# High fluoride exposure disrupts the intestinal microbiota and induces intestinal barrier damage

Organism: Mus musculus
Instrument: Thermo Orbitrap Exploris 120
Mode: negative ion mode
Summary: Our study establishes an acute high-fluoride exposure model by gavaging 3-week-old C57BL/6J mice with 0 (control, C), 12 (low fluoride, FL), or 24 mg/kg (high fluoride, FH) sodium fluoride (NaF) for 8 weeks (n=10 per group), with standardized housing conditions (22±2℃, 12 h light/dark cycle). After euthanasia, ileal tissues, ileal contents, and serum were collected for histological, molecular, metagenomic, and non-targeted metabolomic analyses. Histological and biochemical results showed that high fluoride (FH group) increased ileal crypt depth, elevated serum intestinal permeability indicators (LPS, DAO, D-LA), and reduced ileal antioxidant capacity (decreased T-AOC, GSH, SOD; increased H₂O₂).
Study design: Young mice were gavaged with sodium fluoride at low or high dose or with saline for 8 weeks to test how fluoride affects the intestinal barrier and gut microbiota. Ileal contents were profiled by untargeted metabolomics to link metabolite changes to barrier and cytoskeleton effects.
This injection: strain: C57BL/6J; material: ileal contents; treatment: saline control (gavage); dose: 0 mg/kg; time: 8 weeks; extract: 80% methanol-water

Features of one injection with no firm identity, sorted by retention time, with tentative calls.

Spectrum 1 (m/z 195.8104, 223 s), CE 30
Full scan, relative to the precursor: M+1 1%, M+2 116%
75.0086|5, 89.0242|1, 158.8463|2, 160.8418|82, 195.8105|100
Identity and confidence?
Reads as inorganic or metal-containing ion.

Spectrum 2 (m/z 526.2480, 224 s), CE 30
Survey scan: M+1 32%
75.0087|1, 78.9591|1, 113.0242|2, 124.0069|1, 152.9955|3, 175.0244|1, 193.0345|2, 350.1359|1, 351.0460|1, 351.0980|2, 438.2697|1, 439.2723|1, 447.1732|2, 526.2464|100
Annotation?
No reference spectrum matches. No formula scored well.

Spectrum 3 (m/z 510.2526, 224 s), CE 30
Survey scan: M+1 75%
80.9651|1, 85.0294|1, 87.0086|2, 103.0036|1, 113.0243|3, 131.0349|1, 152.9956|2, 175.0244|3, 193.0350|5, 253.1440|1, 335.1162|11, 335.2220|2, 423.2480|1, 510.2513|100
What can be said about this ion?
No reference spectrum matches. No formula scored well.

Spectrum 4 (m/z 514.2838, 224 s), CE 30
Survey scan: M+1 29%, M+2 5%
80.9652|1, 90.9619|1, 122.9755|100 (C2H3O4S-), 187.0074|4, 216.9737|1, 224.1767|1, 264.9156|1, 444.9636|1, 498.2527|10 (C25H40NO7S- (CH4 lost))
Best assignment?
Best ion formula, uncertain: C26H44NO7S-. This scan alone may not settle the call.
Possible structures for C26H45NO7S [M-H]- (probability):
  CC(CCC(=O)NCCS(=O)(=O)O)C1CCC2C3(O)CCC4CC(O)CCC4(C)C3CC(O)C12C 0.10
  taurohyocholic acid, CC(CCC(=O)NCCS(=O)(=O)O)C1CCC2C3C(O)C(O)C4CC(O)CCC4(C)C3CCC12C 0.04
  CC(CCC(=O)NCCS(=O)(=O)O)C1CCC2(O)C3C(O)CC4CC(O)CCC4(C)C3CCC12C 0.03
  none of these 0.83

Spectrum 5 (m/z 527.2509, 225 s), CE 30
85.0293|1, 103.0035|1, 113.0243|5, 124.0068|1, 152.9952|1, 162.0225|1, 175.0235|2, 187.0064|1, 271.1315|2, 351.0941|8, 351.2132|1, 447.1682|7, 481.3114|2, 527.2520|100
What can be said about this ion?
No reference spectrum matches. No formula scored well. The spectrum may be mixed.

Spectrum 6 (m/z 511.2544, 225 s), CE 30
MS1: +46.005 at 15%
56.9159|3, 56.9197|23, 71.0138|3 (C3H3O2-), 72.9931|4 (C2HO3-), 80.9651|4, 85.0293|8 (C4H5O2-), 103.0036|5 (C3H3O4-), 113.0241|32 (C5H5O3-), 131.0352|4 (C5H7O4-), 175.0244|12 (C6H7O6-), 193.0349|29 (C6H9O7-), 335.1161|60, 335.2219|41 (C20H31O4- (C6H8O6 lost)), 511.2550|100 (C26H39O10- (precursor))
Best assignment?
Best ion formula, uncertain: C26H39O10-.

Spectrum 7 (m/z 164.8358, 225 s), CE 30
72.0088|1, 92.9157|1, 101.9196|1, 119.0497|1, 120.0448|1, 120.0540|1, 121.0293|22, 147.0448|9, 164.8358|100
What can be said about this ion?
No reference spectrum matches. No formula scored well.

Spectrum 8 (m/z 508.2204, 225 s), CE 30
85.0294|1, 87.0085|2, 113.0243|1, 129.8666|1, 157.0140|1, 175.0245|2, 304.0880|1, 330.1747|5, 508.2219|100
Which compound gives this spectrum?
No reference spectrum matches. No formula scored well.

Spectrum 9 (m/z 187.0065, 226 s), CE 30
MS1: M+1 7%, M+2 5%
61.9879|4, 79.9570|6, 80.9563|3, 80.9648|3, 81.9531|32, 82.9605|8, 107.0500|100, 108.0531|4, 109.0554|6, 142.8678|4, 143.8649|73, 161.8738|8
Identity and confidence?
Likely formula C7H8O4S ([M-H]-, ion C7H7O4S-). Much of the strong signal is not assigned to this ion.

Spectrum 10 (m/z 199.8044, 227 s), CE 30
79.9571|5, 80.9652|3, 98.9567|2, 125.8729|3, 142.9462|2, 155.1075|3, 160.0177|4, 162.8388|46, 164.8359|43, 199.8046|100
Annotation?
Reads as inorganic or metal-containing ion.

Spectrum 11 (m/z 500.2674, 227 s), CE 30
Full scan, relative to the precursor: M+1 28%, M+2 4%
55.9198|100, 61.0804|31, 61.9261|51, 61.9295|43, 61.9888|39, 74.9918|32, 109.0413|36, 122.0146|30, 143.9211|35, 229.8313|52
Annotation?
Best ion formula, uncertain: C25H42NO7S-. This scan alone may not settle the call. Much of the strong signal is not assigned to this ion.

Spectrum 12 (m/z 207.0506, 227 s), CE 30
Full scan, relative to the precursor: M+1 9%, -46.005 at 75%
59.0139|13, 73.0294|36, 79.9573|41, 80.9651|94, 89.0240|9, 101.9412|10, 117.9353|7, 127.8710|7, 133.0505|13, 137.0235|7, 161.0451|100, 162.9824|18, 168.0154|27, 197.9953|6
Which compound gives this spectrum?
The ion is C7H11O7-.

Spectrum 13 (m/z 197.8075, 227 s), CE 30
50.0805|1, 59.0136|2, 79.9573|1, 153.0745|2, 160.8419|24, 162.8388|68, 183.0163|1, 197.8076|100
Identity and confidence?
Reads as inorganic or metal-containing ion.

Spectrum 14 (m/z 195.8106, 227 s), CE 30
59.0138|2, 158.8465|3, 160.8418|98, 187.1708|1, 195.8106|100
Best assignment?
Reads as inorganic or metal-containing ion. This scan alone may not settle the call.

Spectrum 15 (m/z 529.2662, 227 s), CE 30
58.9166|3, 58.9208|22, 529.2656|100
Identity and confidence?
Best ion formula, uncertain: C26H42NO8S-. What was isolated is the M+1 isotope of that ion.

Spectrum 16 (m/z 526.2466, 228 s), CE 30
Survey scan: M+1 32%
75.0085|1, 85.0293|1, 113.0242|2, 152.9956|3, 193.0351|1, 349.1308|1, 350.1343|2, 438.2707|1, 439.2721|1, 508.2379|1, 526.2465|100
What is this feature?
Best ion formula, uncertain: C26H40NO8S-. The call may need more than this one scan.

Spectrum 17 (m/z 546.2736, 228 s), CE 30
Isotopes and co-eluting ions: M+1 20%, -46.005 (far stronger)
96.9599|1 (HO4S-), 122.9758|3 (C2H3O4S-), 335.1431|1, 519.0171|1, 528.2631|1 (C26H42NO8S- (H2O lost)), 546.2726|100 (C26H44NO9S- (precursor))
Best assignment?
Best ion formula, uncertain: C26H44NO9S-. This ion alone may not settle the call.

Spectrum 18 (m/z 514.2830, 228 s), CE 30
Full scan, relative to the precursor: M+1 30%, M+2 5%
79.9575|28, 80.9650|43 (HO3S-), 93.9904|21, 96.9598|39 (HO4S-), 113.0241|38 (C5H5O3-), 122.9755|100 (C2H3O4S-), 187.0076|34 (C7H7O4S-), 316.8698|25
What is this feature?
Likely formula C26H45NO7S ([M-H]-, ion C26H44NO7S-).
Possible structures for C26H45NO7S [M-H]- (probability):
  CC(CCC(O)=NCCOS(=O)(=O)O)C1CCC2C3C(O)CC4CC(O)CCC4(C)C3CCC12C 0.11
  CC(CCC(=O)NCCS(=O)(=O)O)C1CCC2C3(O)CCC4CC(O)CCC4(C)C3CC(O)C12C 0.04
  none of these 0.85

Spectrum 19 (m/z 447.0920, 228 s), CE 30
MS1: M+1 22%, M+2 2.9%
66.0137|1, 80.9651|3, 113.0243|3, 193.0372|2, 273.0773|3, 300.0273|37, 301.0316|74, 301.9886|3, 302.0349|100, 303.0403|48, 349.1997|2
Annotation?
The ion is C21H19O11-. Much of the strong signal is not assigned to this ion.

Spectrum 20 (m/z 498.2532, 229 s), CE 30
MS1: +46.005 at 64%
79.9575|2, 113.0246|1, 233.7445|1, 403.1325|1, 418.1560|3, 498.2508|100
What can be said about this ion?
Best ion formula, uncertain: C25H40NO7S-. May be an in-source fragment.

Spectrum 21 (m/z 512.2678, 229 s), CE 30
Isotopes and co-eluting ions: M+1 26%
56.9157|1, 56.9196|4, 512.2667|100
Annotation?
Best ion formula, uncertain: C26H42NO7S-. This ion alone may not settle the call.

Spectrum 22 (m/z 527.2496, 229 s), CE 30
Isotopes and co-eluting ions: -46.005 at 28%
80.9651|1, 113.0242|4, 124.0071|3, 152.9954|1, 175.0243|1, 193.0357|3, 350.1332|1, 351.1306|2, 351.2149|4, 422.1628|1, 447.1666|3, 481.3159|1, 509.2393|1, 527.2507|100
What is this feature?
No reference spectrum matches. No formula scored well. Losses from the precursor: H2O to 509.2393.

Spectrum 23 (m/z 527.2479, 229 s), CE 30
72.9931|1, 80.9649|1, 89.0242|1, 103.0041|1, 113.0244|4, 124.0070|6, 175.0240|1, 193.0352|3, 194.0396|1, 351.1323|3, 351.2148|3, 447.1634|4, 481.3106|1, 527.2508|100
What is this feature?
Best ion formula, uncertain: C26H39O11-. This ion alone may not settle the call.

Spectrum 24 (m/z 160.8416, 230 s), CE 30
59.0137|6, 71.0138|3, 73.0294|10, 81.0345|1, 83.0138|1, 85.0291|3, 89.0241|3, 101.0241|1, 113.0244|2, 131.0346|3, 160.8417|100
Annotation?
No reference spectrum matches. No formula scored well.

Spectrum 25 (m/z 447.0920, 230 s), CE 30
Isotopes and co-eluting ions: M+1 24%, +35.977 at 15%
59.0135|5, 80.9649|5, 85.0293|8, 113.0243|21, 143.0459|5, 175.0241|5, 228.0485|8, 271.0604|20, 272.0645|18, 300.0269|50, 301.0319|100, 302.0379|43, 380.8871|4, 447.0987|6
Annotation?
The ion is C21H19O11-. Much of the strong signal is not assigned to this ion.

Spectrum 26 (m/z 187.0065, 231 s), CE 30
59.0138|1, 61.9882|3, 79.9573|15, 80.9650|5 (HO3S- (C7H6O lost)), 107.0500|43 (C7H7O- (SO3 lost)), 125.0970|8, 141.8678|24, 158.8943|1, 159.8783|7, 169.0866|1, 187.0066|100 (C7H7O4S- (precursor))
Annotation?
Likely p-Cresol sulfate, Cc1ccc(OS(=O)(=O)O)cc1 (C7H8O4S, [M-H]-). Class: Organic sulfuric acids and derivatives. This scan alone may not settle the call.
Possible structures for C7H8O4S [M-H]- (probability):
  p-Cresol sulfate, Cc1ccc(OS(=O)(=O)O)cc1 0.70
  o-cresol sulfate, Cc1ccccc1OS(=O)(=O)O 0.07
  none of these 0.23

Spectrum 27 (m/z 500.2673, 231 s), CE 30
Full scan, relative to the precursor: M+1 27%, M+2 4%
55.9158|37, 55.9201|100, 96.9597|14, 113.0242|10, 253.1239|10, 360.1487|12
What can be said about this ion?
Best ion formula, uncertain: C25H42NO7S-. This scan alone may not settle the call. Much of the strong signal is not assigned to this ion.

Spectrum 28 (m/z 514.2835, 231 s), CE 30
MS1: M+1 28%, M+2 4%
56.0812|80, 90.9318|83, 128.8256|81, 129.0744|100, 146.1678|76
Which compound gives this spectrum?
Best ion formula, uncertain: C26H44NO7S-. Much of the strong signal is not assigned to this ion.

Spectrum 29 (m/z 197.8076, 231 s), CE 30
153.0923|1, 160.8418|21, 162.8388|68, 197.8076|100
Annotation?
Reads as inorganic or metal-containing ion. This scan alone may not settle the call.
